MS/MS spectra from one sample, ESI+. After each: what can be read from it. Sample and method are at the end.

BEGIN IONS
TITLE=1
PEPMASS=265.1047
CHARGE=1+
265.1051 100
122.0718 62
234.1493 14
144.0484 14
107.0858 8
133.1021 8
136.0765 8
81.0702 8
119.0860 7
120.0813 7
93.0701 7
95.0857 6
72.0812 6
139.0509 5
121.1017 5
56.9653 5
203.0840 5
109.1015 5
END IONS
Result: Low-mass fragments fit 133.1021 C10H13+, 122.0718 C6H8N3+, 121.1017 C9H13+, 120.0813 C8H10N+, 119.0860 C9H11+, 109.1015 C8H13+, 107.0858 C8H11+, 95.0857 C7H11+, 93.0701 C7H9+, 81.0702 C6H9+, 72.0812 C4H10N+. Candidate ion formulas, none certain: C10H13N6O3+ 0.26. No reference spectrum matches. Elutes at 156 s.

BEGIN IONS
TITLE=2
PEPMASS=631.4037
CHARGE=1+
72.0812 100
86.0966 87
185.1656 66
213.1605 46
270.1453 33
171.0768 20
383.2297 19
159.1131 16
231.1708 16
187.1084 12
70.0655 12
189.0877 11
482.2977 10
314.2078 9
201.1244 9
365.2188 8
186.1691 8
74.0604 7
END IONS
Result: [M+H]+ of C29H54N6O9; a weak lead is CC(C)CC(N)C(=O)NC(C(=O)NC(C(=O)NC(C(=O)NC(CO)C(=O)NC(CC(C)C)C(=O)O)C(C)C)C(C)O)C(C)C or something close to it. Estimated probability 0.51. Elutes at 156 s.
Peak assignments: 70.0655 C4H8N+; 72.0812 C4H10N+; 74.0604 C3H8NO+; 86.0966 C5H12N+; 159.1131 C7H15N2O2+; 171.0768 C7H11N2O3+; 185.1656 C10H21N2O+; 187.1084 C8H15N2O3+; 189.0877 C7H13N2O4+; 201.1244 C9H17N2O3+; 213.1605 C11H21N2O2+; 231.1708 C11H23N2O3+; 270.1453 C12H20N3O4+; 314.2078 C15H28N3O4+; 482.2977 C23H40N5O6+

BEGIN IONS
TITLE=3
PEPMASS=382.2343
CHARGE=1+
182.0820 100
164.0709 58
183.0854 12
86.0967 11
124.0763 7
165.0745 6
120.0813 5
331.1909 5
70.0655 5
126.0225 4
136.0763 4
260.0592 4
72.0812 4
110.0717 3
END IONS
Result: Candidate ion formulas, none certain: C19H32N3O5+ 0.50. The first would be C19H31N3O5 as [M+H]+. If C19H32N3O5+: assigned ions: 182.0820 C9H12NO3+, 164.0709 C9H10NO2+, 136.0763 C8H10NO+, 124.0763 C7H10NO+, 120.0813 C8H10N+, 86.0967 C5H12N+, 70.0655 C4H8N+. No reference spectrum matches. Elutes at 156 s.

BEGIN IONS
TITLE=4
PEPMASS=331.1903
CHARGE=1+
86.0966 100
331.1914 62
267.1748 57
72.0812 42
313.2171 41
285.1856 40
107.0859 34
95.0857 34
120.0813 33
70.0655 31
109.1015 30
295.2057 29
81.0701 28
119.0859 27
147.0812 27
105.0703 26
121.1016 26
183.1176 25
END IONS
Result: Mass differences fit CH2O2 to 285.1856, CH2O2 + H2O to 267.1748. Low-mass fragments fit 121.1016 C9H13+, 120.0813 C8H10N+, 119.0859 C9H11+, 109.1015 C8H13+, 107.0859 C8H11+, 105.0703 C8H9+, 95.0857 C7H11+, 86.0966 C5H12N+, 81.0701 C6H9+, 72.0812 C4H10N+, 70.0655 C4H8N+. Often a marker: 120.0813 (phenylalanine immonium), 86.0966 (leucine or isoleucine immonium), 70.0655 (proline immonium); isomers are possible. No confident formula. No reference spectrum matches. Elutes at 157 s.

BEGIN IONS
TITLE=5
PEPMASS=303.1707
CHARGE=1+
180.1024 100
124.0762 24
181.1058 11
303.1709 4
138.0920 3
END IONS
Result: Tentative composition C17H23N2O3+. Estimated probability 0.53. Elutes at 159 s.
Peak assignments: 124.0762 C7H10NO+; 180.1024 C10H14NO2+; 303.1709 precursor

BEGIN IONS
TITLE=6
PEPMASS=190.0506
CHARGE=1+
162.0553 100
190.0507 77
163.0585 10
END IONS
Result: [M+H]+ of C10H7NO3; best candidate, uncertain: Kynurenic acid, O=C(O)c1cc(=O)c2ccccc2[nH]1. Likely class: Quinolines and derivatives. Estimated probability 0.55. Elutes at 159 s.
Candidates for C10H7NO3 [M+H]+, with the chance of each: 55% Kynurenic acid, O=C(O)c1cc(=O)c2ccccc2[nH]1; 5% 8-hydroxy-2-quinolinecarboxylic acid, O=C(O)c1ccc2cccc(O)c2n1; 40% something else
Peak assignments: 162.0553 C9H8NO2+ (CO lost); 190.0507 precursor

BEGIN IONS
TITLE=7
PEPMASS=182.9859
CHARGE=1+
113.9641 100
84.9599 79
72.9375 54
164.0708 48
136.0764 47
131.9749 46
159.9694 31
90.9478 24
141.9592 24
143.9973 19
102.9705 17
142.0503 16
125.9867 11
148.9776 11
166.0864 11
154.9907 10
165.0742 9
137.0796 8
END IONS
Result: Reads as inorganic or metal-containing ion. Estimated probability 0.80. Elutes at 159 s.

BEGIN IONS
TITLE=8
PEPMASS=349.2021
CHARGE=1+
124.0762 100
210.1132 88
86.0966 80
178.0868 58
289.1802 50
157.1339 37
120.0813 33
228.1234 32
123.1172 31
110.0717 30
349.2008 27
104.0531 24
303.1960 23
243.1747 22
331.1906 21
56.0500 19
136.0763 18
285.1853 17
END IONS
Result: Mass differences fit CH2O2 to 303.1960, C2H4O2 to 289.1802, CH2O2 + H2O to 285.1853. Low-mass fragments fit 157.1339 C8H17N2O+, 136.0763 C8H10NO+, 124.0762 C7H10NO+, 123.1172 C9H15+, 120.0813 C8H10N+, 110.0717 C5H8N3+, 86.0966 C5H12N+, 56.0500 C3H6N+. Often a marker: 136.0763 (tyrosine immonium), 120.0813 (phenylalanine immonium), 110.0717 (histidine immonium); isomers are possible. No confident formula. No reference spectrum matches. Elutes at 160 s.

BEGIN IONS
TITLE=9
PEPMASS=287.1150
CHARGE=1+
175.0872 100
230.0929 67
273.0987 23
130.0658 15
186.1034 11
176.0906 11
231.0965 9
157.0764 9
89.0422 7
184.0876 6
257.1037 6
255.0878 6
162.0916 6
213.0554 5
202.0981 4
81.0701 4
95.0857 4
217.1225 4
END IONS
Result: Tentative composition C14H15N4O3+. Estimated probability 0.88. Elutes at 160 s.
Peak assignments: 81.0701 C6H9+; 95.0857 C7H11+; 130.0658 C9H8N+; 157.0764 C10H9N2+; 162.0916 C10H12NO+; 175.0872 C10H11N2O+; 184.0876 C11H10N3+; 186.1034 C11H12N3+; 202.0981 C11H12N3O+ (C3H3NO2 lost); 230.0929 C12H12N3O2+ (C2H3NO lost); 255.0878 C13H11N4O2+ (CH4O lost); 257.1037 C13H13N4O2+ (CH2O lost); 273.0987 C13H13N4O3+ (CH2 lost)

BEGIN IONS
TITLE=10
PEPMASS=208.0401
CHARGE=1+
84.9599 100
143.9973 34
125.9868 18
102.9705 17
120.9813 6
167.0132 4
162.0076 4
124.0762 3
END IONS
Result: Probably not a sample metabolite as such: calcium adduct ion, CaC7H10N3O2+. Estimated probability 0.80. Elutes at 162 s.

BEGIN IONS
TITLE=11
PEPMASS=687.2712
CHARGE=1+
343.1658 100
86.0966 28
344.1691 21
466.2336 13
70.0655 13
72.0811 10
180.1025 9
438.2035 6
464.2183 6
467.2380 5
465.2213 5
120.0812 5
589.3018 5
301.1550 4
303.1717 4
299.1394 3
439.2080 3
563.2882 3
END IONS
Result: Low-mass fragments fit 86.0966 C5H12N+, 72.0811 C4H10N+, 70.0655 C4H8N+. Often a marker: 86.0966 (leucine or isoleucine immonium); isomers are possible. No confident formula. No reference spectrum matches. Elutes at 162 s.

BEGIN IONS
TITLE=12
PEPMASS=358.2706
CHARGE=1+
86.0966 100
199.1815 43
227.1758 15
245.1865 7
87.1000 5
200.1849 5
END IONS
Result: Ion C18H36N3O4+, likely [M+H]+ of C18H35N3O4; structure open. Estimated probability 0.99. Elutes at 162 s.
Candidates for C18H35N3O4 [M+H]+, with the chance of each: 15% Leu-leu-leu, CC(C)CC(N)C(=O)NC(CC(C)C)C(=O)NC(CC(C)C)C(=O)O; 4% Ile-Ile-Ile, CCC(C)C(N)C(=O)NC(C(=O)NC(C(=O)O)C(C)CC)C(C)CC; 81% something else
Peak assignments: 86.0966 C5H12N+; 199.1815 C11H23N2O+; 227.1758 C12H23N2O2+; 245.1865 C12H25N2O3+

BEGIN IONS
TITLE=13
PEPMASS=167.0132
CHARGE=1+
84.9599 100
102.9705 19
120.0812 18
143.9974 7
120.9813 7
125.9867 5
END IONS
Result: Probably not a sample metabolite as such: calcium adduct ion, CaC5H7N2O2+. Estimated probability 0.86. Elutes at 163 s.

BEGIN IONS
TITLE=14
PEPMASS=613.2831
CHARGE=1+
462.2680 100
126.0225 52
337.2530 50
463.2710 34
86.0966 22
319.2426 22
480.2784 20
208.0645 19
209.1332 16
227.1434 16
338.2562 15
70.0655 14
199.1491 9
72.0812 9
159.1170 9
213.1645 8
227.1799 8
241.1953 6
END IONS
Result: Ion formula C26H49N2O10S2+; adduct and structure open. Likely class: Steroids and steroid derivatives. Estimated probability 0.99. Elutes at 164 s.
Peak assignments: 70.0655 C4H8N+; 72.0812 C4H10N+; 86.0966 C5H12N+; 126.0225 C2H8NO3S+; 159.1170 C12H15+; 199.1491 C15H19+; 208.0645 C7H14NO4S+; 213.1645 C16H21+; 227.1434 C16H19O+; 227.1799 C17H23+; 241.1953 C18H25+

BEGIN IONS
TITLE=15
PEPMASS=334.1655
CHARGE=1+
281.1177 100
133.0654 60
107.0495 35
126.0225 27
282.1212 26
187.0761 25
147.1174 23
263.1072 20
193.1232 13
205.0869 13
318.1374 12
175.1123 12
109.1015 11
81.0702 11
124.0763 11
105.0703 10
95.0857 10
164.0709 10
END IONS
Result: Tentative composition C18H24NO5+. Estimated probability 0.52. Elutes at 164 s.
Peak assignments: 81.0702 C6H9+; 95.0857 C7H11+; 105.0703 C8H9+; 107.0495 C7H7O+; 109.1015 C8H13+; 124.0763 C7H10NO+; 133.0654 C9H9O+; 147.1174 C11H15+; 164.0709 C9H10NO2+; 175.1123 C12H15O+; 187.0761 C12H11O2+; 193.1232 C12H17O2+; 205.0869 C12H13O3+; 263.1072 C18H15O2+ (H9NO3 lost); 281.1177 C18H17O3+ (2 H2O + NH3 lost)

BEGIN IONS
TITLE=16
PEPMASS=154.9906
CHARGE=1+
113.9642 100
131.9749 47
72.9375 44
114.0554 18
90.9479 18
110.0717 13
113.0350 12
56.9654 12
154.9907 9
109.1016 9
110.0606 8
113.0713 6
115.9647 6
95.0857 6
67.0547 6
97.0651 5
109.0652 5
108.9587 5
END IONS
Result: Probably not a sample metabolite as such: iron adduct ion, FeC4H7N2O+. Estimated probability 0.88. Elutes at 165 s.

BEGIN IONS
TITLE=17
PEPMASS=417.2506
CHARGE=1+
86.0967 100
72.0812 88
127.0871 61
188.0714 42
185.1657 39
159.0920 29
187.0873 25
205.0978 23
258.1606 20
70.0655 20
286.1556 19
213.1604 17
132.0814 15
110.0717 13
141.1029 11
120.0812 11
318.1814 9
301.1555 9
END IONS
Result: [M+H]+ of C22H32N4O4; a weak lead is CC(C)CC(NC(=O)C(N)C(C)C)C(=O)NC(Cc1c[nH]c2ccccc12)C(=O)O or something close to it. Likely class: Polypeptides. Estimated probability 0.52. Elutes at 165 s.
Candidates for C22H32N4O4 [M+H]+, with the chance of each: 14% CC(C)CC(NC(=O)C(N)C(C)C)C(=O)NC(Cc1c[nH]c2ccccc12)C(=O)O; 5% CCC(C)C(NC(=O)C(N)C(C)C)C(=O)NC(Cc1c[nH]c2ccccc12)C(=O)O; 81% something else
Peak assignments: 70.0655 C4H8N+; 72.0812 C4H10N+; 86.0967 C5H12N+; 110.0717 C5H8N3+; 120.0812 C8H10N+; 127.0871 C6H11N2O+; 132.0814 C9H10N+; 141.1029 C7H13N2O+; 159.0920 C10H11N2+; 185.1657 C10H21N2O+; 187.0873 C11H11N2O+; 188.0714 C11H10NO2+; 205.0978 C11H13N2O2+; 213.1604 C11H21N2O2+; 258.1606 C15H20N3O+; 286.1556 C16H20N3O2+; 301.1555 C17H21N2O3+; 318.1814 C17H24N3O3+ (C5H9NO lost)

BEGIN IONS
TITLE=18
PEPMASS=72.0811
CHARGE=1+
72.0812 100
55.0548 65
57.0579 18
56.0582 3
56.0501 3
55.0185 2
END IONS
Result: Tentative composition C4H10N+. Estimated probability 0.87. Elutes at 165 s.
Peak assignments: 55.0548 C4H7+ (NH3 lost); 56.0501 C3H6N+ (CH4 lost); 72.0812 precursor

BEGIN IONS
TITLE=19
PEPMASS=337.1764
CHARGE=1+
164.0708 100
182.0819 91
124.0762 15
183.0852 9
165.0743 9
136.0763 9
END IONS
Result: Tentative composition C17H25N2O5+. This ion alone may not settle the call. Estimated probability 0.85. Elutes at 165 s.
Peak assignments: 124.0762 C7H10NO+; 136.0763 C8H10NO+; 164.0708 C9H10NO2+; 182.0819 C9H12NO3+

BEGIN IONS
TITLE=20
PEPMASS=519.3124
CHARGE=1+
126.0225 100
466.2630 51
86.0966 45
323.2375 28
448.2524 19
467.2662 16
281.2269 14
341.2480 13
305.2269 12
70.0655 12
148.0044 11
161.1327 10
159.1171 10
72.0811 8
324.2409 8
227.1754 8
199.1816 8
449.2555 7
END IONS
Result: Tentative composition C25H47N2O7S+. Estimated probability 0.63. Elutes at 166 s.
Candidates for C25H43NO7S [M+NH4]+, with the chance of each: 11% CC(CC(=O)NCCS(=O)(=O)O)C1CCC2C3C(O)C(O)C4CC(O)CCC4(C)C3CCC12C (in silico); 89% something else
Peak assignments: 70.0655 C4H8N+; 72.0811 C4H10N+; 86.0966 C5H12N+; 126.0225 C2H8NO3S+; 159.1171 C12H15+; 161.1327 C12H17+; 199.1816 C11H23N2O+; 227.1754 C12H23N2O2+; 281.2269 C21H29+; 341.2480 C23H33O2+; 448.2524 C25H38NO4S+ (H9NO3 lost); 466.2630 C25H40NO5S+ (2 H2O + NH3 lost)

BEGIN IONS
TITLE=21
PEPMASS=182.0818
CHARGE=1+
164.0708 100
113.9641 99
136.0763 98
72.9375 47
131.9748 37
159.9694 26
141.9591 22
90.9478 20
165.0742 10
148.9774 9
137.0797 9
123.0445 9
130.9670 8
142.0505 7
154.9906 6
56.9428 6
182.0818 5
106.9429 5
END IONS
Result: Tentative composition C9H12NO3+. Much of the strong signal is not assigned to this ion. Elutes at 166 s.

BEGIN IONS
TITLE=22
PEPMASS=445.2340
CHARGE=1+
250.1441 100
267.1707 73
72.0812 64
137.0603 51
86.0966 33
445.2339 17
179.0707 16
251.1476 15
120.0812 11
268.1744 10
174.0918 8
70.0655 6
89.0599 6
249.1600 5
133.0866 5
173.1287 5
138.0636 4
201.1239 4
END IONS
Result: [M+H]+ of C24H32N2O6; best candidate, uncertain: JBIR-94, COc1cc(CCC(=O)NCCCCNC(=O)CCc2ccc(O)c(OC)c2)ccc1O. Likely class: Phenols. Estimated probability 0.61. Elutes at 166 s.
Candidates for C24H32N2O6 [M+H]+, with the chance of each: 61% JBIR-94, COc1cc(CCC(=O)NCCCCNC(=O)CCc2ccc(O)c(OC)c2)ccc1O; 3% COc1ccc(CCC(=O)NCCCCNC(=O)CCc2ccc(OC)c(O)c2)cc1O (in silico); 36% something else
Peak assignments: 70.0655 C4H8N+; 72.0812 C4H10N+; 86.0966 C5H12N+; 120.0812 C8H10N+; 137.0603 C8H9O2+; 173.1287 C8H17N2O2+; 174.0918 C11H12NO+; 179.0707 C10H11O3+; 249.1600 C14H21N2O2+; 250.1441 C14H20NO3+; 267.1707 C14H23N2O3+; 445.2339 precursor

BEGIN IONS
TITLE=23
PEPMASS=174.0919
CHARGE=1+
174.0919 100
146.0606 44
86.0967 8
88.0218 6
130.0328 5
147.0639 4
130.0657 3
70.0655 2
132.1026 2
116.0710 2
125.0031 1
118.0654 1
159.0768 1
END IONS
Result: Tentative composition C11H12NO+. This spectrum alone may not be enough to confirm it. Estimated probability 0.84. Elutes at 167 s.
Peak assignments: 70.0655 C4H8N+; 130.0657 C9H8N+ (C2H4O lost); 146.0606 C9H8NO+ (C2H4 lost); 174.0919 precursor

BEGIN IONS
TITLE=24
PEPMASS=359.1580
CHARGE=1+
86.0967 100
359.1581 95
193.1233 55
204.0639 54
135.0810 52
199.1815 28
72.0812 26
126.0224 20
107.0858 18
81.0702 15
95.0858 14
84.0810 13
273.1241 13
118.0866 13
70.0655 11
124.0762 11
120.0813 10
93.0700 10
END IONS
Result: Ion C17H24N2NaO5+, likely [M+Na]+ of C17H24N2O5; structure open. A better scan would help confirm this. Estimated probability 0.73. Elutes at 167 s.
Peak assignments: 70.0655 C4H8N+; 72.0812 C4H10N+; 81.0702 C6H9+; 84.0810 C5H10N+; 86.0967 C5H12N+; 93.0700 C7H9+; 95.0858 C7H11+; 107.0858 C8H11+; 118.0866 C5H12NO2+; 120.0813 C8H10N+; 124.0762 C7H10NO+; 135.0810 C9H11O+; 193.1233 C12H17O2+; 204.0639 C9H11NNaO3+; 273.1241 C15H17N2O3+ (C2H7NaO2 lost); 359.1581 precursor

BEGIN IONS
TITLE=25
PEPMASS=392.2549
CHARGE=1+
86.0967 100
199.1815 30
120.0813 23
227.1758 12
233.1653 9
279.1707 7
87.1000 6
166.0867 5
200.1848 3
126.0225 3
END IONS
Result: [M+H]+ of C21H33N3O4; a weak lead is Leu-Ile-Phe, CCC(C)C(NC(=O)C(N)CC(C)C)C(=O)NC(Cc1ccccc1)C(=O)O or something close to it. Likely class: Polypeptides. Estimated probability 0.52. Elutes at 168 s.
Candidates for C21H33N3O4 [M+H]+, with the chance of each: 14% Leu-Leu-Phe, CC(C)CC(N)C(=O)NC(CC(C)C)C(=O)NC(Cc1ccccc1)C(=O)O; 5% Ile-Leu-Phe, CCC(C)C(N)C(=O)NC(CC(C)C)C(=O)NC(Cc1ccccc1)C(=O)O; 4% Ile-Ile-Phe, CCC(C)C(N)C(=O)NC(C(=O)NC(Cc1ccccc1)C(=O)O)C(C)CC; 3% Leu-Ile-Phe, CCC(C)C(NC(=O)C(N)CC(C)C)C(=O)NC(Cc1ccccc1)C(=O)O; 74% something else
Peak assignments: 86.0967 C5H12N+; 120.0813 C8H10N+; 166.0867 C9H12NO2+; 199.1815 C11H23N2O+; 227.1758 C12H23N2O2+; 233.1653 C14H21N2O+; 279.1707 C15H23N2O3+

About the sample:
Organism or sample type: Mus musculus
Mass spectrometer: Q Exactive
Run details: material: feces
Title: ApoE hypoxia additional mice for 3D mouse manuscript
Keywords: bile acids, murine
